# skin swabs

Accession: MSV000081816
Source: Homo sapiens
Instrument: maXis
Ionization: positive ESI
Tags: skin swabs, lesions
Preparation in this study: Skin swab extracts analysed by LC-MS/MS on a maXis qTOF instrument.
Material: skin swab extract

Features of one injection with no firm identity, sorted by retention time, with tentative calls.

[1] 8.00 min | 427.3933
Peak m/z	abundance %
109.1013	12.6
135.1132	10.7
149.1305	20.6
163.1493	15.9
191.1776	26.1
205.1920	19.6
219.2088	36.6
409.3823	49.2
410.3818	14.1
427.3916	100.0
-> Ion C30H51O+, likely [M+H]+ of C30H50O; structure open. Likely class: Prenol lipids. Confidence 0.81.

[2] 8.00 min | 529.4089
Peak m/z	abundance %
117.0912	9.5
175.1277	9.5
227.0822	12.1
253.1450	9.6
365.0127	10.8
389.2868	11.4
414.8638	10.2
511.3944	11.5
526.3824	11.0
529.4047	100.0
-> Tentative composition C28H58NaO7+. This ion alone may not settle the call.

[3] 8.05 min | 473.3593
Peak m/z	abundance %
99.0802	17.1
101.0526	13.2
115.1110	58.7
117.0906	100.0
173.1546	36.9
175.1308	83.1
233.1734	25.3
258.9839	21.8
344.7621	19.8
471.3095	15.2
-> Tentative composition C30H49O4+. A better scan would help confirm this. Confidence 0.58.

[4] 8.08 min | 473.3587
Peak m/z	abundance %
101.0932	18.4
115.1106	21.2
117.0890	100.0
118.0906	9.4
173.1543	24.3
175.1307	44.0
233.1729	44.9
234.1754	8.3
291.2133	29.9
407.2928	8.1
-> Tentative composition C30H49O4+. A better scan would help confirm this. Confidence 0.54.

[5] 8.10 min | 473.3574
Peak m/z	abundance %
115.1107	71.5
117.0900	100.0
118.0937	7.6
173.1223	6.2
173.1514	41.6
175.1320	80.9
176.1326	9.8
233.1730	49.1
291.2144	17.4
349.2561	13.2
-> Tentative composition C30H49O4+. A better scan would help confirm this. Confidence 0.59.

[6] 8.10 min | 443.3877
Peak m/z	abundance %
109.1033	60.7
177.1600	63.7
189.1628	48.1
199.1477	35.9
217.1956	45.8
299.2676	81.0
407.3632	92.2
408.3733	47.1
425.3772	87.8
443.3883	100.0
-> Composition C30H51O2+; not identified further. Much of the strong signal is not assigned to this ion.

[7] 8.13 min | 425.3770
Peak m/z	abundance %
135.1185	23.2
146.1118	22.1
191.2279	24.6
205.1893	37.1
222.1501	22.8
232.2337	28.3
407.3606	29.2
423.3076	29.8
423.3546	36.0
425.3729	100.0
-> Tentative composition C30H49O+. A better scan would help confirm this. Much of the strong signal is not assigned to this ion.

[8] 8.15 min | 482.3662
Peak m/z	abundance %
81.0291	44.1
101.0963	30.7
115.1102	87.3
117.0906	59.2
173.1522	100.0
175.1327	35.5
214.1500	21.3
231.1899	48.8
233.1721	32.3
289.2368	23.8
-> Not annotated.

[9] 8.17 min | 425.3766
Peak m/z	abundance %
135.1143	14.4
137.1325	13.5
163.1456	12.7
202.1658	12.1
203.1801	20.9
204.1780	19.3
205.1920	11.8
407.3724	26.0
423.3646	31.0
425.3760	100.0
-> Tentative composition C30H49O+.

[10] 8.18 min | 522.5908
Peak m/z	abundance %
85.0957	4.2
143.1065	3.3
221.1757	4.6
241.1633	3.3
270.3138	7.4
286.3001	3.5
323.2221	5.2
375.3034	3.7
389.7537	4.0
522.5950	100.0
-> Tentative composition C36H76N+. A better scan would help confirm this.

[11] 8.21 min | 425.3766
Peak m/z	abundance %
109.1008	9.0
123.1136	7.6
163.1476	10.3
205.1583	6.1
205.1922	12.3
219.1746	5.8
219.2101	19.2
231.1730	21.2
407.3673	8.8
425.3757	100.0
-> Ion C30H49O+, likely [M+H]+ of C30H48O; structure open. Confidence 0.71.

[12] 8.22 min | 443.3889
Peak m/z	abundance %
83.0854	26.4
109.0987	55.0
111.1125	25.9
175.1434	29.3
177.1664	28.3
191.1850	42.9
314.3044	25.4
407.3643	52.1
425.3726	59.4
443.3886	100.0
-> Tentative composition C30H51O2+. Much of the strong signal is not assigned to this ion.

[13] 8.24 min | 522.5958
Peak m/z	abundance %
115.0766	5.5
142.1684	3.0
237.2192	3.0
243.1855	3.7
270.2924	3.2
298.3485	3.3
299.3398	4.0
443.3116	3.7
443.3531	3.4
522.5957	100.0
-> Tentative composition C36H76N+. A better scan would help confirm this.

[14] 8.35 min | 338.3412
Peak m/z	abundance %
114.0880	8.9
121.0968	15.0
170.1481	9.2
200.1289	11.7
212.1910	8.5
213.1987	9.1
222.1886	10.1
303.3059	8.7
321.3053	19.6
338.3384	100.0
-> Composition C22H44NO+; not identified further. A better scan would help confirm this.

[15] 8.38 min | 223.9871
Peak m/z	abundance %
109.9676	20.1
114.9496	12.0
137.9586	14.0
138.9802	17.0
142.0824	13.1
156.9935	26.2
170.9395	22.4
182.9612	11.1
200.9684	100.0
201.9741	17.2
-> Reads as inorganic or metal-containing ion. A better scan would help confirm this. Confidence 0.68.

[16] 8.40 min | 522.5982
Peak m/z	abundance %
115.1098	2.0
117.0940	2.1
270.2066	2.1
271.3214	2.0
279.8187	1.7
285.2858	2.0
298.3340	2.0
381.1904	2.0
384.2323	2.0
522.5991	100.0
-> Tentative composition C36H76N+. A better scan would help confirm this.

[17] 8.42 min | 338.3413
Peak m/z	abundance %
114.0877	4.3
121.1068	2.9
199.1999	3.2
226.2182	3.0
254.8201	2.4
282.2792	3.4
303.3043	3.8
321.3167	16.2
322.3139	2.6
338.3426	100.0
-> Tentative composition C22H44NO+. Confidence 0.71.

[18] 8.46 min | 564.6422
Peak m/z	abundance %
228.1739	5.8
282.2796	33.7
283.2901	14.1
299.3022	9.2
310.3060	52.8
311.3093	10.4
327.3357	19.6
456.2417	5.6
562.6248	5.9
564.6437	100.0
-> Tentative composition C39H82N+. A better scan would help confirm this. Much of the strong signal is not assigned to this ion.

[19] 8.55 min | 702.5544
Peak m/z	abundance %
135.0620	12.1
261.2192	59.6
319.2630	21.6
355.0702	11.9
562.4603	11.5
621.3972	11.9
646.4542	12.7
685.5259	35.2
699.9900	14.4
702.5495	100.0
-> Mass differences fit NH3 to 685.5259.

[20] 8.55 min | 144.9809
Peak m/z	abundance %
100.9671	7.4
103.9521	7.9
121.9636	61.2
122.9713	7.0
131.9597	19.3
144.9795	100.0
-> Probably not a sample metabolite as such: iron adduct ion, FeC3H7NO2+. A better scan would help confirm this. Confidence 0.93.

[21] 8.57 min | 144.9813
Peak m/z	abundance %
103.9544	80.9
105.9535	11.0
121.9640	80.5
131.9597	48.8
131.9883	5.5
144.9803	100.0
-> Probably not a sample metabolite as such: iron adduct ion, FeC3H7NO2+. Confidence 0.95.

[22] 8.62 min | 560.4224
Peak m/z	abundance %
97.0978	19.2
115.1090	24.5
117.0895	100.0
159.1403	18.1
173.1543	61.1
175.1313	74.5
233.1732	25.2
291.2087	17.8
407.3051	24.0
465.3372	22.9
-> Not annotated.

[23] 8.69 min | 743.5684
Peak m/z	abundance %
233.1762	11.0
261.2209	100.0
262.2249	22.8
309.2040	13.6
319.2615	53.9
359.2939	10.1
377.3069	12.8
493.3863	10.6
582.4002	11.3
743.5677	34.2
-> Formula candidates: C41H80N2O7P+ 0.09.

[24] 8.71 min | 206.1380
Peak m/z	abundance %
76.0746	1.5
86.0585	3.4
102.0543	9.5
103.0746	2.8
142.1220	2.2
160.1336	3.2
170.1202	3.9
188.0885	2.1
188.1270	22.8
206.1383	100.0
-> Likely Dexpanthenol, CC(C)(CO)C(O)C(=O)NCCCO or a close isomer (C9H19NO4, [M+H]+). Confidence 0.72.
Ranked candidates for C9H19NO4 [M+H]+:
- Dexpanthenol, CC(C)(CO)C(O)C(=O)NCCCO: 0.41
- none of these: 0.59

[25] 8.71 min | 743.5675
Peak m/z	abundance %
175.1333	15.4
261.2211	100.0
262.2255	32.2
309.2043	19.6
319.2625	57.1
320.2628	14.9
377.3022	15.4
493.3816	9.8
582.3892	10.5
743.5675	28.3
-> Formula candidates: C41H80N2O7P+ 0.11.

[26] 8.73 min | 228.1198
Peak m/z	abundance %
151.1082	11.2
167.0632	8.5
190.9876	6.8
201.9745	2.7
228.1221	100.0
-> Composition C9H19NNaO4+; not identified further. This ion alone may not settle the call.

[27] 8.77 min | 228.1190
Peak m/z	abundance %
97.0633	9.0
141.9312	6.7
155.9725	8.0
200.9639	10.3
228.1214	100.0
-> Composition C9H19NNaO4+; not identified further. This ion alone may not settle the call.

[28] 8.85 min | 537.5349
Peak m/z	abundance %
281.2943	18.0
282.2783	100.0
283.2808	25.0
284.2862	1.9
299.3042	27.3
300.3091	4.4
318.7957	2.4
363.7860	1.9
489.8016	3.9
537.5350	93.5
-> [M+H]+ of C34H68N2O2; a weak lead is N-[2-(hexadecanoylamino)ethyl]hexadecanamide, CCCCCCCCCCCCCCCC(=O)NCCNC(=O)CCCCCCCCCCCCCCC or something close to it. Likely class: Fatty Acyls. Confidence 0.64.
Ranked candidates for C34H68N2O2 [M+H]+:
- N-[2-(hexadecanoylamino)ethyl]hexadecanamide, CCCCCCCCCCCCCCCC(=O)NCCNC(=O)CCCCCCCCCCCCCCC: 0.64
- none of these: 0.36

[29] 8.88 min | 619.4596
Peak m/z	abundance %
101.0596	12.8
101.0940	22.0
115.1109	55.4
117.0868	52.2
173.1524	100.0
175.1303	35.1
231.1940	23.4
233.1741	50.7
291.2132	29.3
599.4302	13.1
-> Unknown.

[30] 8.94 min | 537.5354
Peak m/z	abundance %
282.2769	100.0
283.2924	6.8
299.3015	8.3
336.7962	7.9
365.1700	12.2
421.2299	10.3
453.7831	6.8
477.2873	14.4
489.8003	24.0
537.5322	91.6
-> Tentative composition C34H69N2O2+. Confidence 0.57.
Ranked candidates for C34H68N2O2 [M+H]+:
- N-[2-(hexadecanoylamino)ethyl]hexadecanamide, CCCCCCCCCCCCCCCC(=O)NCCNC(=O)CCCCCCCCCCCCCCC: 0.38
- 2-hexyl-N-[2-(2-hexyldecanoylamino)ethyl]decanamide, CCCCCCCCC(CCCCCC)C(=O)NCCNC(=O)C(CCCCCC)CCCCCCCC: 0.04
- none of these: 0.58

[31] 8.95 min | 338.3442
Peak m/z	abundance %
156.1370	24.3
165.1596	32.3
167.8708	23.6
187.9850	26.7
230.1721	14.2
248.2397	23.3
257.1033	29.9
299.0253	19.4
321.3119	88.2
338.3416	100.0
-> Tentative composition C22H44NO+. A better scan would help confirm this.

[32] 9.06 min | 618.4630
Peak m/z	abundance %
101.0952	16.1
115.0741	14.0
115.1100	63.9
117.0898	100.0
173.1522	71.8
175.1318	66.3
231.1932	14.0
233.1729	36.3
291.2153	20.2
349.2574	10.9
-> Formula candidates: C33H64NO9+ 0.08.

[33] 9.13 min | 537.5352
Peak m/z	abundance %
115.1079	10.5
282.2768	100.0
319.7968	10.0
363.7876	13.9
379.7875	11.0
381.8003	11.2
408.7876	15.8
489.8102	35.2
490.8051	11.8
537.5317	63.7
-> Tentative composition C34H69N2O2+. A better scan would help confirm this.

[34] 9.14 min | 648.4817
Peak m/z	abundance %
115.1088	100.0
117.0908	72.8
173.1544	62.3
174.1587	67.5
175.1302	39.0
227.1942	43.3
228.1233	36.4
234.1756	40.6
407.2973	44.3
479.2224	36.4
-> By mass alone: 174.1587 C8H20N3O+.
